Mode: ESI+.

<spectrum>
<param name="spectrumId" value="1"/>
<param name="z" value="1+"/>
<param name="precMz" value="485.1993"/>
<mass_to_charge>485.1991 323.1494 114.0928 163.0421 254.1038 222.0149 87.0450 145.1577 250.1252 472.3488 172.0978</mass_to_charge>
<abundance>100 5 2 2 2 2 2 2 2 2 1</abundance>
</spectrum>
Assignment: Best ion formula, uncertain: C21H34NaO11+. This scan alone may not settle the call. Retention time: 164 s.

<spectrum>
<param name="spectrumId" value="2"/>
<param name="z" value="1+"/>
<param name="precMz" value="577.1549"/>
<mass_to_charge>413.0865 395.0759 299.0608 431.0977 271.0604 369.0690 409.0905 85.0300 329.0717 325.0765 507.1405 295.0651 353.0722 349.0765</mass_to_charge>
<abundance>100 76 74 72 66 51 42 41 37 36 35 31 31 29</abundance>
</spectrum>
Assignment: Likely formula C27H28O14 ([M+H]+, ion C27H29O14+). This scan alone may not settle the call. Retention time: 167 s.
Peak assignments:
- 431.0977 = C21H19O10+ (loss of C6H10O4)
- 413.0865 = C21H17O9+ (loss of C6H12O5)
- 395.0759 = C21H15O8+ (loss of C6H14O6)
- 353.0722 = C12H17O12+
- 349.0765 = C13H17O11+
- 329.0717 = C10H17O12+
- 325.0765 = C11H17O11+
- 299.0608 = C9H15O11+
- 271.0604 = C15H11O5+

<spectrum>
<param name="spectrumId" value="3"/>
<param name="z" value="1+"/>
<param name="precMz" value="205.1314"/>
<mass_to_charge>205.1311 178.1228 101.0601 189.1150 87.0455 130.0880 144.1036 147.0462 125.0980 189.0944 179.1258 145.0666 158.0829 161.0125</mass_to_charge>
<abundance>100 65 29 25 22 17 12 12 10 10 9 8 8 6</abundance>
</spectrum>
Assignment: Ion formula C10H18N2NaO+; adduct and structure open. This scan alone may not settle the call. Some main peaks are unassigned, so the spectrum may be mixed. Retention time: 168 s.

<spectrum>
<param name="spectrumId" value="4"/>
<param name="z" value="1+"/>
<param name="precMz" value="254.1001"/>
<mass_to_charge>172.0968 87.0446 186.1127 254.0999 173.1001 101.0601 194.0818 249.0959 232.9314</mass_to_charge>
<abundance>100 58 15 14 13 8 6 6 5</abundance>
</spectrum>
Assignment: [M+Na]+ of C10H17NO5; best candidate, uncertain: 2-[acetyl(2-acetyloxyethyl)amino]ethyl acetate, CC(=O)OCCN(CCOC(C)=O)C(C)=O. Class: Carboxylic acids and derivatives. Retention time: 168 s.
Peak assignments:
- 254.0999 = C10H17NNaO5+ (precursor)
- 194.0818 = C10H12NO3+ (loss of H5NaO2)
- 186.1127 = C9H16NO3+ (loss of CHNaO2)
- 172.0968 = C8H14NO3+ (loss of C2H3NaO2)
- 101.0601 = C5H9O2+ (loss of C5H8NNaO3)
- 87.0446 = C4H7O2+ (loss of C6H10NNaO3)
Ranked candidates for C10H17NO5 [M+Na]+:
- 2-[acetyl(2-acetyloxyethyl)amino]ethyl acetate, CC(=O)OCCN(CCOC(C)=O)C(C)=O: 64%
- not listed: 36%

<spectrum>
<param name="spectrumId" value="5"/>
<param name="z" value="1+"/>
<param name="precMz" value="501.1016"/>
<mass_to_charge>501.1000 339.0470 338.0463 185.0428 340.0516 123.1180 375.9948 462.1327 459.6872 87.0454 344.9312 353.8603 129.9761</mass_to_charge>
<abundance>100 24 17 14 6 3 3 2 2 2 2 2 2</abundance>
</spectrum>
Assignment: Likely formula C22H22O12 ([M+Na]+, ion C22H22NaO12+). This scan alone may not settle the call. Retention time: 167 s.
Peak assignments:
- 501.1000 = C22H22NaO12+ (precursor)
- 339.0470 = C16H12NaO7+ (loss of C6H10O5)
- 185.0428 = C6H10NaO5+
- 123.1180 = C9H15+
Ranked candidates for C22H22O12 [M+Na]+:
- Isorhamnetin-3-O-glucoside, COc1cc(-c2oc3cc(O)cc(O)c3c(=O)c2OC2OC(CO)C(O)C(O)C2O)ccc1O: 7%
- Rhamnetin 3-galactoside, COc1cc(O)c2c(=O)c(OC3OC(CO)C(O)C(O)C3O)c(-c3ccc(O)c(O)c3)oc2c1: 6%
- not listed: 87%

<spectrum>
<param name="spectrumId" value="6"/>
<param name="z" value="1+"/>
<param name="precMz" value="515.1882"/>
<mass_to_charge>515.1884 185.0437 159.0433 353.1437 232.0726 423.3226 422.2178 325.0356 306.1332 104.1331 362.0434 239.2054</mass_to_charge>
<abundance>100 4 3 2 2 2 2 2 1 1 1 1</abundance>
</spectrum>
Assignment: Best ion formula, uncertain: C25H32NaO10+. This scan alone may not settle the call. Retention time: 161 s.

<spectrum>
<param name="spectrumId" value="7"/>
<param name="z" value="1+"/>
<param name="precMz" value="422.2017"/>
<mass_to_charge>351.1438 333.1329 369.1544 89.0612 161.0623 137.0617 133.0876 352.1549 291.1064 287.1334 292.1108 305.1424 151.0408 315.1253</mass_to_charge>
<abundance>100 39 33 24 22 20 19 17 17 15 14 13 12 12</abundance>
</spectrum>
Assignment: Best ion formula, uncertain: C18H32NO10+. Retention time: 170 s.
Peak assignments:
- 369.1544 = C18H25O8+ (loss of 2 H2O + NH3)
- 351.1438 = C18H23O7+ (loss of H9NO3)
- 333.1329 = C18H21O6+ (loss of H11NO4)
- 287.1334 = C10H23O9+ (loss of C8H9NO)

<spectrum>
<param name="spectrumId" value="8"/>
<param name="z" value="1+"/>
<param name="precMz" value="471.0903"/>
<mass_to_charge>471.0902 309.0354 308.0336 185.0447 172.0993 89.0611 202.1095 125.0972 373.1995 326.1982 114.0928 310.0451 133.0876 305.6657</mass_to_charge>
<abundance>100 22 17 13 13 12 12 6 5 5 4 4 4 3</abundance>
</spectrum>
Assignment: Ion formula C21H20NaO11+; adduct and structure open. Retention time: 170 s.

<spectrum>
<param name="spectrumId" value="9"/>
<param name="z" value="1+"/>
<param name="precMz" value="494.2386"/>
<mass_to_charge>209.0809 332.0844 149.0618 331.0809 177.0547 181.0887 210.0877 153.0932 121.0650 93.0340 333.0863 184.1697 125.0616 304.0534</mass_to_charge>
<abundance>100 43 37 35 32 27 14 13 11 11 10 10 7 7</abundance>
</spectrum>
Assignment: Ion formula C25H36NO9+; adduct and structure open. This scan alone may not settle the call. Retention time: 170 s.
Peak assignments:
- 209.0809 = C11H13O4+
- 184.1697 = C11H22NO+
- 181.0887 = C13H11N+•
- 177.0547 = C10H9O3+
- 121.0650 = C8H9O+
- 93.0340 = C6H5O+

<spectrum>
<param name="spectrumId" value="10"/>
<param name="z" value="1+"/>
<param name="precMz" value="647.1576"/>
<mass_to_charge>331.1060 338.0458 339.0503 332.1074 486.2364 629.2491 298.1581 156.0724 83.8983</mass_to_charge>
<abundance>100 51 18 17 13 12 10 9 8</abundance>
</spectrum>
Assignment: Ion formula C28H32NaO16+; adduct and structure open. This scan alone may not settle the call. Retention time: 163 s.

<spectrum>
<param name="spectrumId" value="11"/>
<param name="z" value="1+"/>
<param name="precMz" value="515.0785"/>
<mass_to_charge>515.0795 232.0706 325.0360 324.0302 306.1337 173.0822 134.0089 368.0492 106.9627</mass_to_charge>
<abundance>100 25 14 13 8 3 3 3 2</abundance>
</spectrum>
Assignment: Likely formula C22H20O13 ([M+Na]+, ion C22H20NaO13+). Class: Flavonoids. This scan alone may not settle the call. Retention time: 166 s.
Peak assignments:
- 515.0795 = C22H20NaO13+ (precursor)
- 325.0360 = C17H9O7+ (loss of C5H11NaO6)
- 232.0706 = C11H13NaO4+•
- 173.0822 = C8H13O4+

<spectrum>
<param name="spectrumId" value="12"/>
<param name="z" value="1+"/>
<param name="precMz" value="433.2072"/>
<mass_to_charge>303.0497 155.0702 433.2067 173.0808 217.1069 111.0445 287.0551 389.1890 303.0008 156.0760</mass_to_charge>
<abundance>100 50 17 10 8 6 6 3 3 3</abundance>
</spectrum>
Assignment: Best ion formula, uncertain: C20H33O10+. Some main peaks are unassigned, so the spectrum may be mixed. Retention time: 162 s.

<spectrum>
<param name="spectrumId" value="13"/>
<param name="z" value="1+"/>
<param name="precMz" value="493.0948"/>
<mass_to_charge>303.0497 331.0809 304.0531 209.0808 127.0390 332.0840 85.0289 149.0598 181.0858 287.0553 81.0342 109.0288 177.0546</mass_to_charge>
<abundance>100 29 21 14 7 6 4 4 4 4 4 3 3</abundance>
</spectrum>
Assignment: Likely formula C22H20O13 ([M+H]+, ion C22H21O13+). Retention time: 166 s.
Peak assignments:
- 331.0809 = C17H15O7+ (loss of C5H6O6)
- 303.0497 = C15H11O7+ (loss of C7H10O6)
- 209.0808 = C11H13O4+
- 149.0598 = C9H9O2+
- 127.0390 = C6H7O3+
- 85.0289 = C4H5O2+
Ranked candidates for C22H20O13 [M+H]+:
- O=COCC1OC(Oc2c(-c3ccc(O)c(O)c3)oc3cc(O)cc(O)c3c2=O)C(O)C(O)C1O (in silico): 6%
- O=CC1(Oc2c(-c3ccc(O)c(O)c3)oc3cc(O)cc(O)c3c2=O)OC(CO)C(O)C(O)C1O: 4%
- not listed: 90%

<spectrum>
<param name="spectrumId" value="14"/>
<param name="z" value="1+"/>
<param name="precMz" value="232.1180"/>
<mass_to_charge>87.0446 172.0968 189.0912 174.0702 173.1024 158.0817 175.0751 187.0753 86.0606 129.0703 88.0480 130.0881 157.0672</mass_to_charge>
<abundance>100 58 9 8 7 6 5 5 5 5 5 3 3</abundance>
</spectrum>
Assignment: Likely formula C10H17NO5 ([M+H]+, ion C10H18NO5+). Class: Carboxylic acids and derivatives. This scan alone may not settle the call. Retention time: 169 s.
Peak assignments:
- 172.0968 = C8H14NO3+ (loss of C2H4O2)
- 158.0817 = C7H12NO3+ (loss of C3H6O2)
- 87.0446 = C4H7O2+ (loss of C6H11NO3)
- 86.0606 = C4H8NO+ (loss of C6H10O4)
Ranked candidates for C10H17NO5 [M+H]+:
- 2-[acetyl(2-acetyloxyethyl)amino]ethyl acetate, CC(=O)OCCN(CCOC(C)=O)C(C)=O: 14%
- not listed: 86%

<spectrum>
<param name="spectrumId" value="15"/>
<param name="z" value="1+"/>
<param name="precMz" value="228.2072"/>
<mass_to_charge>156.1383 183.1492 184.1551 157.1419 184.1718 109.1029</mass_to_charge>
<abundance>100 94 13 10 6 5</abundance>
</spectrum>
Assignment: Best ion formula, uncertain: C12H26N3O+. This scan alone may not settle the call. Retention time: 171 s.
Peak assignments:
- 183.1492 = C10H19N2O+ (loss of C2H7N)
- 156.1383 = C9H18NO+ (loss of C3H8N2)

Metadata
Organism: Zea mays
Mass spectrometer: Q-Exactive
Sample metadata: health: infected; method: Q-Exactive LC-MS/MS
Data set: 3D-Maize I
Keywords: Maize, Metabolomics, LC-MS/MS
